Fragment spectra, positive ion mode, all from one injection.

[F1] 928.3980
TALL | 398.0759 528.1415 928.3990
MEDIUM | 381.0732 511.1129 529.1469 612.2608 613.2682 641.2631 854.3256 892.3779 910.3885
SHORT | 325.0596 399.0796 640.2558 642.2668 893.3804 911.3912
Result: Precursor loses H2O to 910.3885, 2 H2O to 892.3779. Formula: undetermined. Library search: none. Eluted at 4.5 min.

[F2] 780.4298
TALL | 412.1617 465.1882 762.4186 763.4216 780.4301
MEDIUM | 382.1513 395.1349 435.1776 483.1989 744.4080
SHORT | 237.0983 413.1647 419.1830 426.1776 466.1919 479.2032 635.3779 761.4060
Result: Precursor loses H2O to 762.4186, 2 H2O to 744.4080. Formula: undetermined. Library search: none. Eluted at 4.5 min.

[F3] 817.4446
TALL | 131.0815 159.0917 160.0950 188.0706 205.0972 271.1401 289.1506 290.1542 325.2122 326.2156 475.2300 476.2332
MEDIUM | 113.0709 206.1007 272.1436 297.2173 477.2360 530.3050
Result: Low-mass fragments fit 159.0917 C10H11N2+, 131.0815 C5H11N2O2+, 113.0709 C5H9N2O+. Often a marker: 159.0917 (tryptophan immonium); isomers are possible. Formula: undetermined. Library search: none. Eluted at 4.5 min.

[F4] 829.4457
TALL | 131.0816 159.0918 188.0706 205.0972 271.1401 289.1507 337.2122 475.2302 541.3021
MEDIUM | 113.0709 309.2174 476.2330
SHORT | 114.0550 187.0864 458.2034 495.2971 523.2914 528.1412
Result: Low-mass fragments fit 159.0918 C10H11N2+, 131.0816 C5H11N2O2+, 114.0550 C5H8NO2+, 113.0709 C5H9N2O+. Often a marker: 159.0918 (tryptophan immonium); isomers are possible. Formula: undetermined. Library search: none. Eluted at 4.5 min.

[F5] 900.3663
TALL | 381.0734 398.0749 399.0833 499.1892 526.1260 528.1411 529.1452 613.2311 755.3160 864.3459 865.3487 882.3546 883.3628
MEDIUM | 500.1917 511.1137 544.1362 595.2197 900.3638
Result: Precursor loses H2O to 882.3546, 2 H2O to 864.3459. Formula: undetermined. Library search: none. Eluted at 4.5 min.

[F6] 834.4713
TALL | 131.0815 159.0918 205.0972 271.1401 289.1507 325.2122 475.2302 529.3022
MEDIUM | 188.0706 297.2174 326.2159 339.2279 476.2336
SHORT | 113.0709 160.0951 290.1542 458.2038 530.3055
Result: Low-mass fragments fit 159.0918 C10H11N2+, 131.0815 C5H11N2O2+, 113.0709 C5H9N2O+. Often a marker: 159.0918 (tryptophan immonium); isomers are possible. Formula: undetermined. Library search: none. Eluted at 4.5 min.

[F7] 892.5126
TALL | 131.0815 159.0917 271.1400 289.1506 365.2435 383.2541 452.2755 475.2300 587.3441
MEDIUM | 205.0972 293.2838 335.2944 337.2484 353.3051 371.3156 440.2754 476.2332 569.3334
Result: Ion formula C40H78NO20+; adduct and structure open. This scan alone may not settle the call. Confidence 0.93. Eluted at 4.5 min.
Annotated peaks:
- 271.1400 C10H23O8+
- 293.2838 C20H37O+
- 335.2944 C22H39O2+
- 353.3051 C22H41O3+
- 371.3156 C22H43O4+
- 440.2754 C24H40O7+•
- 452.2755 C25H40O7+•

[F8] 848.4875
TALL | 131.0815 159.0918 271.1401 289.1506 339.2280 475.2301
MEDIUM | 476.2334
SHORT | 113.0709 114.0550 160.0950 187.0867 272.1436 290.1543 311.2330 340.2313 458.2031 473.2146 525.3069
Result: Low-mass fragments fit 159.0918 C10H11N2+, 131.0815 C5H11N2O2+, 113.0709 C5H9N2O+. Often a marker: 159.0918 (tryptophan immonium); isomers are possible. Formula: undetermined. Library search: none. Eluted at 4.6 min.

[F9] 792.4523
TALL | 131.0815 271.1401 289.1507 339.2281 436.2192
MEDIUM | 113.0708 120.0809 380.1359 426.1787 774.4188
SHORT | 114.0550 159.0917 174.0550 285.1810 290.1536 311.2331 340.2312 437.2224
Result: Low-mass fragments fit 159.0917 C10H11N2+, 131.0815 C5H11N2O2+, 120.0809 C8H10N+, 114.0550 C5H8NO2+, 113.0708 C5H9N2O+. Often a marker: 120.0809 (phenylalanine immonium); isomers are possible. Formula: undetermined. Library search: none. Eluted at 4.6 min.

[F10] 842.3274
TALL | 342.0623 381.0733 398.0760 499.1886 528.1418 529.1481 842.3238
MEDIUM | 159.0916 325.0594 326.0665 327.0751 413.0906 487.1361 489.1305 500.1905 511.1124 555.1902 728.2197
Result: Low-mass fragments fit 159.0916 C10H11N2+. Often a marker: 159.0916 (tryptophan immonium); isomers are possible. Formula: undetermined. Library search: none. Eluted at 4.6 min.

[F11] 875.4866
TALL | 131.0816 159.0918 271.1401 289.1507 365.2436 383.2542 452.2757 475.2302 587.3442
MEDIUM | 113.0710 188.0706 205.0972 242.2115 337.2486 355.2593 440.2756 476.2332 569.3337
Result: Low-mass fragments fit 159.0918 C10H11N2+, 131.0816 C5H11N2O2+, 113.0710 C5H9N2O+. Often a marker: 159.0918 (tryptophan immonium); isomers are possible. Formula: undetermined. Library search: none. Eluted at 4.6 min.

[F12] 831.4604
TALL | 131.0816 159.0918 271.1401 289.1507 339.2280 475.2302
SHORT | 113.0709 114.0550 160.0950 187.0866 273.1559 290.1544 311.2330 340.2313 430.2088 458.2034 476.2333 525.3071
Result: Low-mass fragments fit 159.0918 C10H11N2+, 131.0816 C5H11N2O2+, 113.0709 C5H9N2O+. Often a marker: 159.0918 (tryptophan immonium); isomers are possible. Formula: undetermined. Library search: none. Eluted at 4.6 min.

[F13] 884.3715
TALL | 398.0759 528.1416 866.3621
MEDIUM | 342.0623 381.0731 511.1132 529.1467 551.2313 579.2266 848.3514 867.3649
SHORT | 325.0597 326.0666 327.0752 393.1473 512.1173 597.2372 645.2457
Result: Precursor loses H2O to 866.3621, 2 H2O to 848.3514. Formula: undetermined. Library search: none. Eluted at 4.6 min.

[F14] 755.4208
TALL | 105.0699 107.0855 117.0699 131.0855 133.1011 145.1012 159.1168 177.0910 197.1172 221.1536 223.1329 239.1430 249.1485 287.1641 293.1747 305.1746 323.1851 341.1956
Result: Tentative formulas, best first: C39H63O14+ 0.62. If right, neutral C39H62O14, [M+H]+. If C39H63O14+: fragment formulas: 341.1956 C18H29O6+, 323.1851 C18H27O5+, 305.1746 C18H25O4+, 293.1747 C17H25O4+, 287.1641 C18H23O3+, 249.1485 C15H21O3+, 239.1430 C17H19O+, 223.1329 C13H19O3+, 221.1536 C14H21O2+, 197.1172 C11H17O3+, 177.0910 C11H13O2+, 159.1168 C12H15+, 145.1012 C11H13+, 133.1011 C10H13+, 131.0855 C10H11+, 117.0699 C9H9+, 107.0855 C8H11+, 105.0699 C8H9+. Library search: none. Eluted at 4.6 min.

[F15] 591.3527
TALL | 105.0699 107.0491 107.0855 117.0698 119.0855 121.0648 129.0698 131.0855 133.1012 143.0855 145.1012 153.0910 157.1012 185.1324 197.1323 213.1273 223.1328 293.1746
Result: Best ion formula, uncertain: C33H51O9+. Confidence 0.82. Eluted at 4.6 min.
Annotated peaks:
- 105.0699 C8H9+
- 107.0491 C7H7O+
- 107.0855 C8H11+
- 117.0698 C9H9+
- 119.0855 C9H11+
- 121.0648 C8H9O+
- 129.0698 C10H9+
- 131.0855 C10H11+
- 133.1012 C10H13+
- 143.0855 C11H11+
- 145.1012 C11H13+
- 153.0910 C9H13O2+
- 157.1012 C12H13+
- 185.1324 C14H17+
- 197.1323 C15H17+
- 213.1273 C15H17O+
- 223.1328 C13H19O3+
- 293.1746 C17H25O4+

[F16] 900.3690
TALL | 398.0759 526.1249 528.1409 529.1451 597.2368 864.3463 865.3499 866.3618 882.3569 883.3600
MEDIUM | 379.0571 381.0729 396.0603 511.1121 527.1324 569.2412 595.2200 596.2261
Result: Precursor loses H2O to 882.3569, 2 H2O to 864.3463. Formula: undetermined. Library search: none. Eluted at 4.6 min.

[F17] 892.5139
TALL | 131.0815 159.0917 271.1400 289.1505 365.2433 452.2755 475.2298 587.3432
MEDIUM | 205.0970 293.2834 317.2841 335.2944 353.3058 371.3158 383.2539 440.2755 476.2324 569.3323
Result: Best ion formula, uncertain: C40H78NO20+. This scan alone may not settle the call. Confidence 0.80. Eluted at 4.6 min.
Annotated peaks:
- 271.1400 C10H23O8+
- 293.2834 C20H37O+
- 317.2841 C22H37O+
- 335.2944 C22H39O2+
- 353.3058 C22H41O3+
- 371.3158 C22H43O4+
- 440.2755 C24H40O7+•
- 452.2755 C25H40O7+•
- 475.2298 C36H29N+•

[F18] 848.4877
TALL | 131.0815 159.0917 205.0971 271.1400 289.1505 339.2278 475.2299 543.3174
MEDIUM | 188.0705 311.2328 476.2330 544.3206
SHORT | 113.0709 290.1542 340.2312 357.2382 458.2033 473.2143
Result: Low-mass fragments fit 159.0917 C10H11N2+, 131.0815 C5H11N2O2+, 113.0709 C5H9N2O+. Often a marker: 159.0917 (tryptophan immonium); isomers are possible. Formula: undetermined. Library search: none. Eluted at 4.7 min.

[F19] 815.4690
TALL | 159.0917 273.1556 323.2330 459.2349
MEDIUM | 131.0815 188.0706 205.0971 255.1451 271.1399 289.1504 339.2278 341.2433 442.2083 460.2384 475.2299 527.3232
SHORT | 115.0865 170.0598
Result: Low-mass fragments fit 159.0917 C10H11N2+, 131.0815 C5H11N2O2+, 115.0865 C5H11N2O+. Often a marker: 159.0917 (tryptophan immonium); isomers are possible. Formula: undetermined. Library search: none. Eluted at 4.7 min.

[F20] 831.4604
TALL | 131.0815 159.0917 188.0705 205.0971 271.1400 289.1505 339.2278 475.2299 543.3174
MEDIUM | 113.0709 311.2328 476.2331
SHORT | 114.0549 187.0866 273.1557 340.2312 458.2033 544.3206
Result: Low-mass fragments fit 159.0917 C10H11N2+, 131.0815 C5H11N2O2+, 114.0549 C5H8NO2+, 113.0709 C5H9N2O+. Often a marker: 159.0917 (tryptophan immonium); isomers are possible. Formula: undetermined. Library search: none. Eluted at 4.7 min.

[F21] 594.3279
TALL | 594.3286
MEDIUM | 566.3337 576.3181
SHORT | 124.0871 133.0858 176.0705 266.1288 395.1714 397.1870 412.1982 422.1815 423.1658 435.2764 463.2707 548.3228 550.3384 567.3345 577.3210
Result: Precursor loses H2O to 576.3181, CO to 566.3337, CO2 to 550.3384, CH2O2 to 548.3228. Tentative formulas, best first: C31H48NO10+ 0.89. If C31H48NO10+: fragments: 576.3181 C31H46NO9+, 566.3337 C30H48NO9+, 550.3384 C30H48NO8+, 548.3228 C30H46NO8+, 463.2707 C26H39O7+, 423.1658 C21H27O9+, 422.1815 C21H28NO8+, 412.1982 C20H30NO8+, 397.1870 C20H29O8+, 395.1714 C20H27O8+, 176.0705 C10H10NO2+, 133.0858 C6H13O3+. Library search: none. Eluted at 4.7 min.

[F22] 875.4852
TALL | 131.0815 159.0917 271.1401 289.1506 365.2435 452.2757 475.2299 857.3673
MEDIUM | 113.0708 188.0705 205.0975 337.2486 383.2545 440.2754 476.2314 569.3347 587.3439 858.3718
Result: Low-mass fragments fit 159.0917 C10H11N2+, 131.0815 C5H11N2O2+, 113.0708 C5H9N2O+. Often a marker: 159.0917 (tryptophan immonium); isomers are possible. Formula: undetermined. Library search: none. Eluted at 4.7 min.

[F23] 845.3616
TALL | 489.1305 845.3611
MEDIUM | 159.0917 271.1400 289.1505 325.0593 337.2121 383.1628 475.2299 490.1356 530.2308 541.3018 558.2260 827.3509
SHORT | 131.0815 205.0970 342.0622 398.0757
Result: Precursor loses H2O to 827.3509. Low-mass fragments fit 159.0917 C10H11N2+, 131.0815 C5H11N2O2+. Often a marker: 159.0917 (tryptophan immonium); isomers are possible. Formula: undetermined. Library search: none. Eluted at 4.7 min.

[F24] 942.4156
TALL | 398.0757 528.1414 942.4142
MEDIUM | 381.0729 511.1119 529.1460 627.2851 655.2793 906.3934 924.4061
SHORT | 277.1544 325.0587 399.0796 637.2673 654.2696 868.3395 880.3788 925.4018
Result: Precursor loses H2O to 924.4061, 2 H2O to 906.3934. Formula: undetermined. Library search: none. Eluted at 4.7 min.

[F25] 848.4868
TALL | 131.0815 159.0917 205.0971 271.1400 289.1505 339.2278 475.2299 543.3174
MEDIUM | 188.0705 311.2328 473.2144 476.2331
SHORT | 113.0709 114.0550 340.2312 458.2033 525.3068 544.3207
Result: Low-mass fragments fit 159.0917 C10H11N2+, 131.0815 C5H11N2O2+, 114.0550 C5H8NO2+, 113.0709 C5H9N2O+. Often a marker: 159.0917 (tryptophan immonium); isomers are possible. Formula: undetermined. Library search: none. Eluted at 4.7 min.

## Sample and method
Source: Streptomyces sp.
Instrument: Q Exactive
This injection: time: 14 days; material: culture extract; extract: methanol; method: C18 reversed phase, positive mode DDA, Q Exactive; medium: ISP-2 agar
Study: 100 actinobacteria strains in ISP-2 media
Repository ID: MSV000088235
